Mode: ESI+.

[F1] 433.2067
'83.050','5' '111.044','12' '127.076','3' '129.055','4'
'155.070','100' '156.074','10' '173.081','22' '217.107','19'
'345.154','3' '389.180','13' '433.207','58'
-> Tentatively 1,4,7,14,17,20-hexaoxacyclohexacosane-8,13,21,26-tetrone, O=C1CCCCC(=O)OCCOCCOC(=O)CCCCC(=O)OCCOCCO1 (C20H32O10, [M+H]+). Class: Carboxylic acids and derivatives. tR 0.3 min.
Peak formulas, by exact mass: m/z 83.050 C5H7O+; m/z 111.044 C6H7O2+; m/z 129.055 C6H9O3+; m/z 155.070 C8H11O3+; m/z 173.081 C8H13O4+; m/z 389.180 C18H29O9+ (C2H4O lost); m/z 433.207 precursor
Ranked candidates for C20H32O10 [M+H]+: 67% 1,4,7,14,17,20-hexaoxacyclohexacosane-8,13,21,26-tetrone, O=C1CCCCC(=O)OCCOCCOC(=O)CCCCC(=O)OCCOCCO1; 33% other

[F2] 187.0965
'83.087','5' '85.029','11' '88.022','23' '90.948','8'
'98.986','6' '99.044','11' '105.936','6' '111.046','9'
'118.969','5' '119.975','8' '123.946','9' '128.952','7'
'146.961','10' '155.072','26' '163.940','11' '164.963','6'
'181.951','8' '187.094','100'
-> Low-mass fragments fit 99.044 C5H7O2+, 85.029 C4H5O2+. No confident formula. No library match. tR 0.3 min.

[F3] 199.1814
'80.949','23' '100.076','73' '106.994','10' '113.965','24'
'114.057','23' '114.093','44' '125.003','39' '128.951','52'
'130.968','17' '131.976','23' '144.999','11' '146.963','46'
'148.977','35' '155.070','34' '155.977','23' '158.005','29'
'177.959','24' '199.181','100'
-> Ion formula probably C11H23N2O+. This spectrum alone may not be enough to confirm it. Some main peaks are unassigned, so the spectrum may be mixed. tR 0.3 min.

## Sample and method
Species: Homo sapiens
Instrument: Q Exactive
Preparation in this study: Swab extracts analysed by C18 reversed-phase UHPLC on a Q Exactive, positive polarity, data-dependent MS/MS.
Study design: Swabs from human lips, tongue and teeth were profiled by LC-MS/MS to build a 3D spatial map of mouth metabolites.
Material: mouth swab
Method: C18 RP-UHPLC, Q Exactive, positive mode
Project: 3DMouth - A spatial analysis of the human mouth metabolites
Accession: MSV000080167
